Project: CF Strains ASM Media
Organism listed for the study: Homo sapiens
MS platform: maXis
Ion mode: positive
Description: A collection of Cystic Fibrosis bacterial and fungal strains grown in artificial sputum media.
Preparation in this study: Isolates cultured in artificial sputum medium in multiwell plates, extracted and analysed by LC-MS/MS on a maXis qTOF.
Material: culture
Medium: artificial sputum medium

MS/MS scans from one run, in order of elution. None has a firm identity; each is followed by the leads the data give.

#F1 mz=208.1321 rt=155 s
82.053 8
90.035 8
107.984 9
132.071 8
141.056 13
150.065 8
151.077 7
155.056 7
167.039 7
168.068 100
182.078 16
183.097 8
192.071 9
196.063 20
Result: Tentative composition C12H18NO2+. A better scan would help confirm this. Some main peaks are unassigned, so the spectrum may be mixed.

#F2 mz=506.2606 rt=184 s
101.071 28 C4H9N2O+
116.073 35
117.102 51 C5H13N2O+
136.076 100 C8H10NO+
178.086 19 C10H12NO2+
183.111 22
194.077 20 C5H12N3O5+
201.119 20
211.104 48 C5H15N4O5+
213.126 33
228.134 50 C10H18N3O3+
247.109 21 C13H15N2O3+
279.135 45 C14H19N2O4+
391.211 25
Result: Tentative composition C24H36N5O7+. Estimated probability 0.57.

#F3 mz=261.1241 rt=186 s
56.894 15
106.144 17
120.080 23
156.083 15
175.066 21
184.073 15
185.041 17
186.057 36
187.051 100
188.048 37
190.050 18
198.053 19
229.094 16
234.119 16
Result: Tentative composition C14H17N2O3+. Some main peaks are unassigned, so the spectrum may be mixed.

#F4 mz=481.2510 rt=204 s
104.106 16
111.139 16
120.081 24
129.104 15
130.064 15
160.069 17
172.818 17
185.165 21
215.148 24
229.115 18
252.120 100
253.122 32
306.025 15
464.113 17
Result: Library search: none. No confident formula. Low-mass fragments fit 120.081 C8H10N+. Commonly read as 120.081 (phenylalanine immonium), though other structures fit.

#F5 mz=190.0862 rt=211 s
82.067 10
92.025 9
105.031 15
130.067 14
143.074 24
144.043 13
158.060 8 C10H8NO+ loss of CH4O
159.062 8
161.041 14
162.055 13 C9H8NO2+ loss of C2H4
163.058 8
172.075 100 C11H10NO+ loss of H2O
172.111 8
177.042 10
Result: Likely formula C11H11NO2 ([M+H]+, ion C11H12NO2+). Estimated probability 0.87.

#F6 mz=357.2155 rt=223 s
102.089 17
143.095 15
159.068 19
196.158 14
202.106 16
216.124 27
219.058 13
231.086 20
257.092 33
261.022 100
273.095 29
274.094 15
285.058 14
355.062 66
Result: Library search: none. No confident formula.

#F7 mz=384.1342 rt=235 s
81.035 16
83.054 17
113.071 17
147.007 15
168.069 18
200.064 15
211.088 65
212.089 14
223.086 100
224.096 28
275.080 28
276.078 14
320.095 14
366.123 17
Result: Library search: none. No confident formula. Losses from the precursor: H2O to 366.123. Low-mass fragments fit 113.071 C5H9N2O+.

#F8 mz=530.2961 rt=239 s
120.082 25 C8H10N+
127.086 51 C6H11N2O+
155.083 72 C7H11N2O2+
188.143 10 C13H18N+
215.141 9
226.950 10
229.155 100 C11H21N2O3+
230.159 25
231.160 17
269.107 9 C19H13N2+
284.145 9 C21H18N+
285.144 9 C13H21N2O5+
302.148 13
342.017 9
Result: Tentative composition C27H40N5O6+. A better scan would help confirm this. Estimated probability 0.81.
Chance of each structure for C27H39N5O6 [M+H]+: 0.13 CCC(C)C(NC(=O)C1CCCN1C(=O)C(Cc1ccccc1)NC(=O)C1CCCN1C(=O)CN)C(=O)O | 0.08 CC(C)CC(NC(=O)C1CCCN1C(=O)C(Cc1ccccc1)NC(=O)C1CCCN1C(=O)CN)C(=O)O | 0.03 CC=C(NC(=O)C(C)N)C(=O)NC(Cc1ccccc1)C(=O)N1CCCC1C(=O)NC(CC(C)C)C(=O)O (in silico) | 0.76 not listed

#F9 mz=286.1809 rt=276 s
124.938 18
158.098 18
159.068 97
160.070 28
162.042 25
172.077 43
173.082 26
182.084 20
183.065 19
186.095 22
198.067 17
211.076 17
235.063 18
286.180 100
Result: Likely formula C18H23NO2 ([M+H]+, ion C18H24NO2+). Some main peaks are unassigned, so the spectrum may be mixed.

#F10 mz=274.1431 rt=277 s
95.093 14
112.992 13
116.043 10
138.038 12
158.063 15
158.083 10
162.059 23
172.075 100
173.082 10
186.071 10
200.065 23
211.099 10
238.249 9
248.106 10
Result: Tentative composition C16H20NO3+.

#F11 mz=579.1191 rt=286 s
131.000 29
207.054 62
208.072 16 C9H10N3O3+
219.026 17
225.065 100
237.032 24
244.042 29
253.046 63 C10H9N2O6+
255.048 46
262.047 45 C11H8N3O5+
273.057 36
281.024 34
299.033 17
317.043 20
Result: Tentative composition C27H23N4O9S+. Estimated probability 0.75.

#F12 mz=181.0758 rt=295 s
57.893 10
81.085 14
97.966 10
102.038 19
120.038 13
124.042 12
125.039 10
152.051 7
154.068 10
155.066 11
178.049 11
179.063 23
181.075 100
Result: Likely formula C12H8N2 ([M+H]+, ion C12H9N2+).

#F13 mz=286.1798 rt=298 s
90.035 7 C6H4N+
146.055 6
159.068 21
160.077 13
162.054 9 C9H8NO2+
172.076 100 C11H10NO+
172.112 7 C12H14N+
173.079 14
174.064 7
184.072 7
188.075 6
211.098 11
224.070 7
286.177 28 C18H24NO2+ precursor
Result: [M+H]+ of C18H23NO2; a weak lead is CCCCCC=CCc1c(C)c(O)c2ccccc2[n+]1[O-] or something close to it. Likely class: Quinolines and derivatives. Estimated probability 0.57.
Chance of each structure for C18H23NO2 [M+H]+: 0.21 CCCCCC=CCc1c(C)c(O)c2ccccc2[n+]1[O-] | 0.79 not listed

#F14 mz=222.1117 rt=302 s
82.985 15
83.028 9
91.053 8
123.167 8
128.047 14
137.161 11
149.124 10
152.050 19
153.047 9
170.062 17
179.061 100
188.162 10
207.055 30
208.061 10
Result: Tentative composition C12H16NO3+. A better scan would help confirm this. Some main peaks are unassigned, so the spectrum may be mixed.

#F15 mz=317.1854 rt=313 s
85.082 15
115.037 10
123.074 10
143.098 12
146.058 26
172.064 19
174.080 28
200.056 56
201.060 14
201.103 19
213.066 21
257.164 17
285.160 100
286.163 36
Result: Tentatively Amquinate, CCCc1cc2c(O)c(C(=O)OC)cnc2cc1N(CC)CC (C18H24N2O3, [M+H]+). Some main peaks are unassigned, so the spectrum may be mixed.

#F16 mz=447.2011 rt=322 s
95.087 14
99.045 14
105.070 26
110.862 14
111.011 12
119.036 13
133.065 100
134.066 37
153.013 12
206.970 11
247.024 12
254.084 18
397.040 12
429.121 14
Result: Tentative composition C24H31O8+. Some main peaks are unassigned, so the spectrum may be mixed.

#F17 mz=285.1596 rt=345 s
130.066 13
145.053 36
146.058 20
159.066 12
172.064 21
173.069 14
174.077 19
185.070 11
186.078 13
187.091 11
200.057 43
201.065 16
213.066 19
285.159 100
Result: Likely formula C17H20N2O2 ([M+H]+, ion C17H21N2O2+).

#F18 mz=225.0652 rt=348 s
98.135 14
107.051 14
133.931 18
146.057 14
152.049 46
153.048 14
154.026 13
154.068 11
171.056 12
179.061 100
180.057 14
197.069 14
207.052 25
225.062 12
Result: [M+H]+ of C13H8N2O2, probably phenazine-1-carboxylic acid, O=C(O)c1cccc2nc3ccccc3nc12.

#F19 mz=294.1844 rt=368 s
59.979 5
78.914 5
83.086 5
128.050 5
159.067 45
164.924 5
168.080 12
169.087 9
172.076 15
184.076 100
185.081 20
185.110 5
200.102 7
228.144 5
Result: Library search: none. Tentative formulas, best first: C20H24NO+ (score 0.82, explains 49%). Top candidate: [M+H]+ of C20H23NO. Assuming C20H24NO+: main product ions: 184.076 C12H10NO+, 172.076 C11H10NO+, 168.080 C12H10N+, 128.050 C9H6N+, 83.086 C6H11+.

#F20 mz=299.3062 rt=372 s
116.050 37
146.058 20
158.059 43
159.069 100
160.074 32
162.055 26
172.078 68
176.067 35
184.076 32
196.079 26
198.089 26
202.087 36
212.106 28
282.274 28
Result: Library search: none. No confident formula.

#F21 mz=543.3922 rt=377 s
270.185 27 C18H24NO+
271.187 12
272.200 100 C18H26NO+
273.203 19
273.243 2
274.207 4
288.195 8 C18H26NO2+
Result: Tentative composition C36H51N2O2+. Estimated probability 0.82.

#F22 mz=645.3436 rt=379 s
97.069 12
169.059 10
183.101 26
270.187 10
315.103 54
316.140 11
333.937 10
353.233 74 C20H33O5+
419.347 10 C25H48NaO3+
475.216 24
476.222 15
499.288 24 C24H44NaO9+
500.281 18
645.343 100 C30H54NaO13+ precursor
Result: Tentative composition C30H54NaO13+. Estimated probability 0.51.
Chance of each structure for C30H54O13 [M+Na]+: 0.09 CCCCCCCC(CC(=O)O)OC(=O)CC(CCCCC)OC1OC(C)C(O)C(O)C1OC1OC(C)C(O)C(O)C1O | 0.07 CCCCCCC(CC(=O)O)OC(=O)CC(CCCCCC)OC1OC(C)C(O)C(O)C1OC1OC(C)C(O)C(O)C1O | 0.04 CCCCCCCC(CC(=O)OC(CCCCC)CC(=O)O)OC1OC(C)C(O)C(O)C1OC1OC(C)C(O)C(O)C1O | 0.80 not listed

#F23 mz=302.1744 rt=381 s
157.045 12
159.068 47
160.067 15
162.055 31 C9H8NO2+
172.077 33 C11H10NO+
175.067 20
176.071 25 C10H10NO2+
183.071 11
184.080 13
184.127 15
242.153 12 C16H20NO+ loss of C2H4O2
260.165 100 C16H22NO2+ loss of C2H2O
261.171 16
300.196 12
Result: Likely formula C18H23NO3 ([M+H]+, ion C18H24NO3+). Estimated probability 0.75.

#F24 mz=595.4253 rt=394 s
47.969 6
170.054 6
183.181 6
184.078 5
208.141 6
282.279 5 C18H36NO+
296.200 14 C20H26NO+
297.204 10
297.882 6
298.217 100 C20H28NO+
298.269 5
299.220 27
300.225 6
416.134 5
Result: Tentative composition C40H55N2O2+. A better scan would help confirm this. Estimated probability 0.79.

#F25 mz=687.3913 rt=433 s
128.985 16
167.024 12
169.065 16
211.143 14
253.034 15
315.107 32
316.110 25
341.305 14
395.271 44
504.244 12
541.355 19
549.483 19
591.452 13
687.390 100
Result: Tentative composition C33H60NaO13+. A better scan would help confirm this.

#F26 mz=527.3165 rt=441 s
106.076 13
153.124 18 C8H18NaO+
169.048 20 C6H10NaO4+
187.058 18 C6H12NaO5+
211.130 99 C10H20NaO3+
242.278 23
274.189 13
350.998 16
357.188 47
361.783 14
381.263 30
382.257 27
465.248 17
527.320 100 C26H48NaO9+ precursor
Result: [M+Na]+ of C26H48O9; probably Rha-C10-C10, CCCCCCCC(CC(=O)O)OC(=O)CC(CCCCCCC)OC1OC(C)C(O)C(O)C1O or a near isomer. Likely class: Fatty Acyls. A better scan would help confirm this. Estimated probability 0.72.
Chance of each structure for C26H48O9 [M+Na]+: 0.72 Rha-C10-C10, CCCCCCCC(CC(=O)O)OC(=O)CC(CCCCCCC)OC1OC(C)C(O)C(O)C1O | 0.28 not listed

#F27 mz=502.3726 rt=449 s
84.093 13
93.055 11 C3H9O3+
95.087 12 C7H11+
97.066 27
109.099 13
111.116 23 C8H15+
125.133 12 C9H17+
135.118 52
153.127 100 C10H17O+
154.134 11
158.021 12
171.138 34 C10H19O2+
379.361 11
437.055 12
Result: Tentative composition C27H52NO7+. Estimated probability 0.54.

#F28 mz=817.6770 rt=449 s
86.097 7 C5H12N+
98.988 7
184.073 100 C5H15NO4P+
185.073 12
198.992 7
258.150 6 C16H20NO2+
308.288 7
341.198 7
420.354 9
557.265 6
561.293 7
677.645 6
760.484 15
775.523 8
Result: Likely formula C46H90NO7P ([M+NH4]+, ion C46H94N2O7P+). Estimated probability 0.74.

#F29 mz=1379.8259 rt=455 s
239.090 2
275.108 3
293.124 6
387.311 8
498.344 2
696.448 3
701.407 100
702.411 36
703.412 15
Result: Composition C68H124NaO26+; not identified further. This ion alone may not settle the call. Some main peaks are unassigned, so the spectrum may be mixed.
